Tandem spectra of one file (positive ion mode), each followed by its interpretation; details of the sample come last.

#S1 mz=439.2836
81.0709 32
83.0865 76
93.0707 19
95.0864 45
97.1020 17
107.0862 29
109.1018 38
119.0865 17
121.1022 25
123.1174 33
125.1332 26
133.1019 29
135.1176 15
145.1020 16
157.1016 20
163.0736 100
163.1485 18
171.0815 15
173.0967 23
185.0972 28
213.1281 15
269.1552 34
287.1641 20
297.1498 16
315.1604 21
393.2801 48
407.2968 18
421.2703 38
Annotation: By mass alone: 163.1485 C12H19+, 157.1016 C12H13+, 145.1020 C11H13+, 135.1176 C10H15+, 133.1019 C10H13+, 125.1332 C9H17+, 123.1174 C9H15+, 121.1022 C9H13+, 119.0865 C9H11+, 109.1018 C8H13+, 107.0862 C8H11+, 97.1020 C7H13+, 95.0864 C7H11+, 93.0707 C7H9+, 83.0865 C6H11+, 81.0709 C6H9+. Eluted at 8.0 min.

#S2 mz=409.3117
81.0708 10 C6H9+
83.0864 19 C6H11+
85.1020 4 C6H13+
89.0606 22
90.0638 5
95.0864 19 C7H11+
107.0862 4 C8H11+
109.1019 6 C8H13+
123.1175 8 C9H15+
125.1332 9 C9H17+
133.0865 7
157.1018 7 C12H13+
171.0811 4 C12H11O+
173.0968 11 C12H13O+
195.1226 6
196.1265 4 C15H16+•
197.1332 4 C15H17+
209.1336 4 C16H17+
221.1333 4 C17H17+
223.1486 4 C17H19+
265.1596 11 C19H21O+
266.1672 9 C19H22O+•
267.1753 14 C19H23O+
269.1545 16 C18H21O2+
283.1700 5 C19H23O2+
391.3009 17 C28H39O+ loss of H2O
392.3471 7
409.3114 100 C28H41O2+ (precursor)
Annotation: Ion formula probably C28H41O2+. (p = 0.82). Eluted at 8.0 min.

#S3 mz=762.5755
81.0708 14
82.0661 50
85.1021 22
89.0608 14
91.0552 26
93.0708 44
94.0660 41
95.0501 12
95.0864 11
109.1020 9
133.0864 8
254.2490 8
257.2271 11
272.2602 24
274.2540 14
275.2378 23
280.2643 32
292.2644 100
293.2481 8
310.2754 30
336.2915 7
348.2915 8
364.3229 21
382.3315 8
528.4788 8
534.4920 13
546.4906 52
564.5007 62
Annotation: By mass alone: 133.0864 C6H13O3+, 109.1020 C8H13+, 95.0864 C7H11+, 95.0501 C6H7O+, 94.0660 C6H8N+, 93.0708 C7H9+, 91.0552 C7H7+, 89.0608 C4H9O2+, 85.1021 C6H13+, 82.0661 C5H8N+, 81.0708 C6H9+. Often a marker: 91.0552 (benzyl or tropylium); isomers are possible. Eluted at 8.0 min.

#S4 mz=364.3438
83.0865 2
85.1021 15 C6H13+
89.0606 100
97.1020 3
99.1176 2
107.0711 6 C4H11O3+
111.1177 1
130.0870 1
133.0865 28
151.0971 73 C6H15O4+
196.0663 2
285.2799 2
347.3169 23 C20H43O4+ loss of NH3
Annotation: [M+NH4]+ of C20H42O4; a weak lead is 2-[2-(2-tetradecoxyethoxy)ethoxy]ethanol, CCCCCCCCCCCCCCOCCOCCOCCO or something close to it. Class: Organooxygen compounds. (p = 0.53). Eluted at 8.0 min.
Candidates for C20H42O4 [M+NH4]+, with the chance of each: 2-[2-(2-tetradecoxyethoxy)ethoxy]ethanol, CCCCCCCCCCCCCCOCCOCCOCCO: 0.36; other: 0.64

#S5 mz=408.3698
75.8774 2
81.0709 8 C6H9+
83.0866 7 C6H11+
85.1021 17 C6H13+
89.0606 100
95.0863 4 C7H11+
98.9735 2
99.1175 3
103.0399 3
107.0713 7 C4H11O3+
107.0864 4
109.1022 4 C8H13+
117.0916 3
133.0866 37
135.1176 4
148.1219 3
151.0977 5 C6H15O4+
167.0717 4
177.1131 12
195.1237 35 C8H19O5+
210.1353 3
265.1581 4
282.1597 4
283.1680 4
284.1697 6
285.2802 5
390.2886 7
391.3429 36 C22H47O5+ loss of NH3
Annotation: [M+NH4]+ of C22H46O5; a weak lead is 2-[2-[2-(2-tetradecoxyethoxy)ethoxy]ethoxy]ethanol, CCCCCCCCCCCCCCOCCOCCOCCOCCO or something close to it. (p = 0.51). Eluted at 8.0 min.
Candidates for C22H46O5 [M+NH4]+, with the chance of each: 2-[2-[2-(2-tetradecoxyethoxy)ethoxy]ethoxy]ethanol, CCCCCCCCCCCCCCOCCOCCOCCOCCO: 0.39; other: 0.61

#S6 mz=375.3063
81.0708 4 C6H9+
83.0865 6 C6H11+
95.0863 4 C7H11+
109.1021 3 C8H13+
123.1174 2 C9H15+
155.0861 2 C12H11+
157.1019 6 C12H13+
159.1178 1 C12H15+
181.1020 2 C14H13+
183.1176 3 C14H15+
195.1178 6 C15H15+
197.1331 4 C15H17+
207.1003 1
207.1184 2 C16H15+
209.1335 6 C16H17+
211.1489 2 C16H19+
221.1331 3 C17H17+
223.1492 8 C17H19+
225.1643 3 C17H21+
235.1491 7 C18H19+
249.1648 20 C19H21+
250.1726 8 C19H22+•
251.1806 5 C19H23+
263.1798 2
277.1974 2 C21H25+ loss of C7H14
291.2117 7 C22H27+ loss of C6H12
305.2275 11 C23H29+ loss of C5H10
375.3062 100 C28H39+ (precursor)
Annotation: Ion formula probably C28H39+. This scan alone may not settle the call. (p = 0.88). Eluted at 8.1 min.

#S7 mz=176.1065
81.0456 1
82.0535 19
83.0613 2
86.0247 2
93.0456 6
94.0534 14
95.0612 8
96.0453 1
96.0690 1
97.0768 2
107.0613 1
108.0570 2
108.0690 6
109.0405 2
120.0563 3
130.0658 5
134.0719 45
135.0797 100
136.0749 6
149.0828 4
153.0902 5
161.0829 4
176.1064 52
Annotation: By mass alone: 134.0719 C7H8N3+. Eluted at 8.1 min.

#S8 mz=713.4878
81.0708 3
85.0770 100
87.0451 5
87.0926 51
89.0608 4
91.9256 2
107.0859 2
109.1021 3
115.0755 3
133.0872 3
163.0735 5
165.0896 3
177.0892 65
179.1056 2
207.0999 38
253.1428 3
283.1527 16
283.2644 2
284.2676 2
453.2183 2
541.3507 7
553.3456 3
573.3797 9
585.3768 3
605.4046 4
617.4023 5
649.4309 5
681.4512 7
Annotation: By mass alone: 87.0926 C4H11N2+, 87.0451 C4H7O2+, 85.0770 C4H9N2+. Eluted at 8.2 min.

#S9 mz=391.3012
81.0708 22 C6H9+
83.0865 38 C6H11+
93.0709 21 C7H9+
95.0866 23 C7H11+
107.0863 30 C8H11+
109.1019 15 C8H13+
149.0241 40
157.1018 26 C12H13+
177.0892 94
183.1177 50 C14H15+
195.1175 27 C15H15+
207.1002 60
209.1333 24 C16H17+
211.1488 24 C16H19+
221.1333 34 C17H17+
233.1331 26 C18H17+
235.1485 18 C18H19+
247.1492 54 C19H19+
248.1564 17 C19H20+•
249.1647 35 C19H21+
261.1641 19
265.1599 24 C19H21O+
266.1679 16 C19H22O+•
267.1745 20
283.1523 18
303.2126 14 C23H27+ loss of C5H12O
373.2901 46 C28H37+ loss of H2O
391.3013 100 C28H39O+ (precursor)
Annotation: Ion formula C28H39O+; adduct and structure open. This ion alone may not settle the call. (p = 0.94). Eluted at 8.2 min.

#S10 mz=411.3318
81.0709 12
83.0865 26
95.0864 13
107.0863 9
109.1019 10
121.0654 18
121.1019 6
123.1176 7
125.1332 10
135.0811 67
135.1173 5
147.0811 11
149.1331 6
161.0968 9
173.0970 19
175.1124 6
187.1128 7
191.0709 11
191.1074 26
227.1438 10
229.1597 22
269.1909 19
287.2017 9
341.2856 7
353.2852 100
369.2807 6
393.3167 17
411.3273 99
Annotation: By mass alone: 149.1331 C11H17+, 135.1173 C10H15+, 135.0811 C9H11O+, 125.1332 C9H17+, 123.1176 C9H15+, 121.1019 C9H13+, 121.0654 C8H9O+, 109.1019 C8H13+, 107.0863 C8H11+, 95.0864 C7H11+, 83.0865 C6H11+, 81.0709 C6H9+. Eluted at 8.2 min.

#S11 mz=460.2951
83.0865 1
85.1021 14 C6H13+
89.0606 89 C4H9O2+
97.1021 3
99.1176 2
107.0710 7 C4H11O3+
111.1175 2
113.1331 1
133.0865 40 C6H13O3+
151.0971 5 C6H15O4+
169.1960 1
177.1128 11 C8H17O4+
195.1234 47 C8H19O5+
257.2485 4 C16H33O2+
301.2751 1
363.3117 100 C20H43O5+ loss of H3NO3S
439.2856 1
439.7884 1
Annotation: [M+NH4]+ of C20H42O8S; probably CCCCCCCCCCCCOCCOCCOCCOCCOS(=O)(=O)O or a near isomer. Class: Organic sulfuric acids and derivatives. (p = 0.75). Eluted at 8.3 min.
Candidates for C20H42O8S [M+NH4]+, with the chance of each: CCCCCCCCCCCCOCCOCCOCCOCCOS(=O)(=O)O: 0.75; other: 0.25

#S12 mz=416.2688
81.0707 1
83.0865 1
85.1021 16 C6H13+
87.0449 1
89.0606 100 C4H9O2+
97.1023 3
99.1177 2
107.0712 5 C4H11O3+
111.1176 2
130.0873 1
133.0865 35 C6H13O3+
151.0971 88 C6H15O4+
169.1960 2
257.2484 4 C16H33O2+
319.2855 90 C18H39O4+ loss of H3NO3S
399.3269 15
Annotation: [M+NH4]+ of C18H38O7S; a weak lead is 2-[2-(2-dodecoxyethoxy)ethoxy]ethyl hydrogen sulfate, CCCCCCCCCCCCOCCOCCOCCOS(=O)(=O)O or something close to it. Class: Organic sulfuric acids and derivatives. (p = 0.56). Eluted at 8.3 min.
Candidates for C18H38O7S [M+NH4]+, with the chance of each: 2-[2-(2-dodecoxyethoxy)ethoxy]ethyl hydrogen sulfate, CCCCCCCCCCCCOCCOCCOCCOS(=O)(=O)O: 0.56; other: 0.44

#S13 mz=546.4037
81.0709 17 C6H9+
83.0864 7 C6H11+
85.0770 20
85.1021 3
87.0926 81
89.0605 5
93.0711 4
95.0864 12 C7H11+
97.1022 6 C7H13+
105.0708 4
107.0864 4 C8H11+
109.1020 8 C8H13+
111.1172 4 C8H15+
121.1018 5 C9H13+
123.1176 5 C9H15+
126.1032 3
131.0865 3
135.1179 3
159.0659 100 C7H11O4+
159.1172 4
163.0730 4
177.0901 6
195.1026 3
223.0979 7 C12H15O4+
279.1603 5 C16H23O4+
292.2668 4
293.2856 5 C20H37O+
409.3330 45 C25H45O4+
Annotation: Ion formula probably C29H56NO8+. This scan alone may not settle the call. (p = 0.65). Eluted at 8.3 min.

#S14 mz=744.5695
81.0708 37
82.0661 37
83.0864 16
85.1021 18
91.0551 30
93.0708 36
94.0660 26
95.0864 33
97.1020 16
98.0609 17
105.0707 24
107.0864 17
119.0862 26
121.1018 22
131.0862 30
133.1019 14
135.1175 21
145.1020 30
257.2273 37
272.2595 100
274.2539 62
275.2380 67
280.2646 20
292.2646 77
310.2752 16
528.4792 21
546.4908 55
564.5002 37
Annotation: By mass alone: 145.1020 C11H13+, 135.1175 C10H15+, 133.1019 C10H13+, 131.0862 C10H11+, 121.1018 C9H13+, 119.0862 C9H11+, 107.0864 C8H11+, 105.0707 C8H9+, 98.0609 C5H8NO+, 97.1020 C7H13+, 95.0864 C7H11+, 94.0660 C6H8N+, 93.0708 C7H9+, 91.0551 C7H7+, 85.1021 C6H13+, 83.0864 C6H11+, 82.0661 C5H8N+, 81.0708 C6H9+. Often a marker: 91.0551 (benzyl or tropylium); isomers are possible. Eluted at 8.3 min.

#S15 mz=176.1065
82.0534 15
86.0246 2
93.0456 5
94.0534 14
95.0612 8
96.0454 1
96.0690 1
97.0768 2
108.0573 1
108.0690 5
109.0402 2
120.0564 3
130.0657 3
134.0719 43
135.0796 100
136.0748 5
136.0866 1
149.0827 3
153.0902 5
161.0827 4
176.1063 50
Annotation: By mass alone: 134.0719 C7H8N3+. Eluted at 8.3 min.

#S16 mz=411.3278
81.0708 7 C6H9+
83.0864 20 C6H11+
93.0707 4 C7H9+
95.0864 7 C7H11+
107.0863 5 C8H11+
109.1019 7 C8H13+
121.0657 4 C8H9O+
121.1018 3 C9H13+
123.1175 4 C9H15+
125.1332 9 C9H17+
135.0812 7 C9H11O+
145.1018 4 C11H13+
147.0811 4 C10H11O+
149.1330 4 C11H17+
161.0968 3 C11H13O+
173.0968 14 C12H13O+
175.1124 5 C12H15O+
191.1073 23 C12H15O2+
205.1230 4 C13H17O2+
229.1595 3 C16H21O+
269.1910 7 C19H25O+
285.1860 8 C19H25O2+
287.1656 23
287.2017 12 C19H27O2+
341.2491 4 C23H33O2+ loss of C5H10
353.2852 12 C25H37O+ loss of C3H6O
393.3168 10 C28H41O+ loss of H2O
411.3275 100 C28H43O2+ (precursor)
Annotation: Ion formula probably C28H43O2+. (p = 0.87). Eluted at 8.4 min.
Candidates, with the chance of each: Ergosterol peroxide, CC(C)C(C)C=CC(C)C1CCC2C1(C)CCC1C23C=CC2(CC(O)CCC12C)OO3 as [M+H-H2O]+: 0.30; CC(C)C(C)C=CC(C)C1CCC2C3=C(CCC21C)C1(C)CCC(O)CC1=CC3=O as [M+H]+: 0.14; cyathisterone, CC(C)C(C)C=CC(C)C1CCC2C3=CC(=O)C4CC(=O)CCC4(C)C3CCC21C as [M+H]+: 0.06; other: 0.50

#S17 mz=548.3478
83.0865 2
85.1021 16 C6H13+
87.0450 2
89.0606 100 C4H9O2+
97.1020 4
99.1177 2
107.0711 2
111.1175 2
113.1332 2
117.0917 3
133.0866 52 C6H13O3+
169.1959 2
177.0888 1
177.1129 19 C8H17O4+
178.0923 1
195.1233 3
213.2224 2
221.1393 3
239.1501 3
257.2486 10 C16H33O2+
276.2701 2
283.1761 19 C12H27O7+
301.2733 3
363.3127 2
377.3219 1
407.3386 1
451.3647 62 C24H51O7+ loss of H3NO3S
468.3908 7
Annotation: [M+NH4]+ of C24H50O10S; a weak lead is CCCCCCCCCCCCOCCOCCOCCOCCOCCOCCOS(=O)(=O)O or something close to it. Class: Organic sulfuric acids and derivatives. (p = 0.70). Eluted at 8.4 min.
Candidates for C24H50O10S [M+NH4]+, with the chance of each: CCCCCCCCCCCCOCCOCCOCCOCCOCCOCCOS(=O)(=O)O: 0.70; other: 0.30

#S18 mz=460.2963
83.0866 2
85.1021 15 C6H13+
87.0448 1
89.0606 92 C4H9O2+
97.1020 3
99.1175 2
107.0710 7 C4H11O3+
111.1176 2
113.1331 1
117.0918 1
130.0869 1
133.0865 44 C6H13O3+
151.0972 6 C6H15O4+
169.1961 1
177.1130 10 C8H17O4+
195.1235 43 C8H19O5+
257.2482 5 C16H33O2+
319.2855 1
363.3117 100 C20H43O5+ loss of H3NO3S
Annotation: [M+NH4]+ of C20H42O8S; probably CCCCCCCCCCCCOCCOCCOCCOCCOS(=O)(=O)O or a near isomer. Class: Organic sulfuric acids and derivatives. (p = 0.75). Eluted at 8.4 min.
Candidates for C20H42O8S [M+NH4]+, with the chance of each: CCCCCCCCCCCCOCCOCCOCCOCCOS(=O)(=O)O: 0.75; other: 0.25

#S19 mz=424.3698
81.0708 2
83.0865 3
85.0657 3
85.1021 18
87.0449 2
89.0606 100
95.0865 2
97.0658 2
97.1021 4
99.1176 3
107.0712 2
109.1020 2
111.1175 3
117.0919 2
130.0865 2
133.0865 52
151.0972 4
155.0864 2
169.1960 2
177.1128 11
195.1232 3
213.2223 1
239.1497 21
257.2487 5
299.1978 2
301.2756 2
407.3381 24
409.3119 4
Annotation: By mass alone: 133.0865 C6H13O3+, 89.0606 C4H9O2+, 85.1021 C6H13+. Often a marker: 133.0865 (polyethylene glycol unit), 89.0606 (polyethylene glycol unit); isomers are possible. Eluted at 8.4 min.

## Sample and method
Source: Epicoccum nigrum
Mass spectrometer: Q Exactive
Preparation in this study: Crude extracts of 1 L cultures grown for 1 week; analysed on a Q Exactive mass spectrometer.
Run details: strain: cf0051; setting: dark; material: crude extract of culture; time: 1 week
Study: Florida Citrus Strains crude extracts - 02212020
